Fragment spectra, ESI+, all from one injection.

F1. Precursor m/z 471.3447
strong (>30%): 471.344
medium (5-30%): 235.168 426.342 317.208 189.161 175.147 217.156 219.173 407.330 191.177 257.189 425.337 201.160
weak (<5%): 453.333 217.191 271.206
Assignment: Likely enoxolone, CC1(C(=O)O)CCC2(C)CCC3(C)C(=CC(=O)C4C5(C)CCC(O)C(C)(C)C5CCC43C)C2C1 (C30H46O4, [M+H]+). Estimated probability 0.82. It comes off at 6.0 min.
Structure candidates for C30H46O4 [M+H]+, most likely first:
- 82% enoxolone, CC1(C(=O)O)CCC2(C)CCC3(C)C(=CC(=O)C4C5(C)CCC(O)C(C)(C)C5CCC43C)C2C1
- 4% Obtusilin, CC1CCC2(C(=O)O)CCC3(C)C(=CC(=O)C4C5(C)CCC(O)C(C)(C)C5CCC43C)C2C1C
- 3% CC1(C)CCC2(C(=O)O)CCC3(C)C(=CC(=O)C4C5(C)CCC(O)C(C)(C)C5CCC43C)C2C1
- 11% not listed
Peak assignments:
- m/z 471.344 C30H47O4+ precursor
- m/z 453.333 C30H45O3+ loss of H2O
- m/z 425.337 C29H45O2+ loss of CH2O2
- m/z 407.330 C29H43O+ loss of CH2O2 + H2O
- m/z 317.208 C20H29O3+
- m/z 271.206 C19H27O+
- m/z 257.189 C18H25O+
- m/z 235.168 C15H23O2+
- m/z 219.173 C15H23O+
- m/z 217.156 C15H21O+
- m/z 191.177 C14H23+
- m/z 175.147 C13H19+

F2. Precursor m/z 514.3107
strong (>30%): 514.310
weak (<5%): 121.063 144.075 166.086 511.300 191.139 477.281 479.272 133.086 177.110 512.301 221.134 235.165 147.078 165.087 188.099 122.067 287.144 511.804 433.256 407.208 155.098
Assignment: Neutral losses: H2O + NH3 to 479.272. Small ions: 144.075 C5H10N3O2+. No formula scored well. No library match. It comes off at 6.4 min.

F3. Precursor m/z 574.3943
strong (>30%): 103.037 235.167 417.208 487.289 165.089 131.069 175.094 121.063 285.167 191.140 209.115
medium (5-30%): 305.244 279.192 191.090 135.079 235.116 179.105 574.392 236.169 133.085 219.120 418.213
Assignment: C30H56NO9+; most likely C30H52O9 as [M+NH4]+. No structure assigned. Estimated probability 0.88. It comes off at 6.6 min.
Peak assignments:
- m/z 574.392 C30H56NO9+ precursor
- m/z 487.289 C25H43O9+ loss of C5H13N
- m/z 417.208 C20H33O9+
- m/z 305.244 C20H33O2+
- m/z 285.167 C15H25O5+
- m/z 279.192 C17H27O3+
- m/z 235.167 C15H23O2+
- m/z 235.116 C10H19O6+
- m/z 219.120 C10H19O5+
- m/z 209.115 C12H17O3+
- m/z 191.090 C8H15O5+
- m/z 179.105 C11H15O2+
- m/z 175.094 C8H15O4+
- m/z 165.089 C10H13O2+
- m/z 135.079 C9H11O+
- m/z 133.085 C6H13O3+
- m/z 131.069 C6H11O3+
- m/z 121.063 C8H9O+
- m/z 103.037 C4H7O3+

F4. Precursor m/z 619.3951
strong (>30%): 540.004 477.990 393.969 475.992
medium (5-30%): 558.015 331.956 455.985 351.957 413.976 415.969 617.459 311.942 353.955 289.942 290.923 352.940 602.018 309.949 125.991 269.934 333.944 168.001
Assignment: Tentative composition C30H60NaO11+. Some main peaks are unassigned, so the spectrum may be mixed. It comes off at 8.0 min.

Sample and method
Listed for the study as a whole: Blanks, Standards, Soil
Preparation in this study: Extraction in 2:2:1 ethyl acetate:methanol:water, resuspended in 9:1 methanol:water with glycocholic acid; Agilent 1290 UHPLC C18 Kinetex column, Maxis QTOF, positive ESI, data-dependent MS/MS.
This injection: material: soil
Project: 3D Nightshades Soils, Blanks, Standards
Accession: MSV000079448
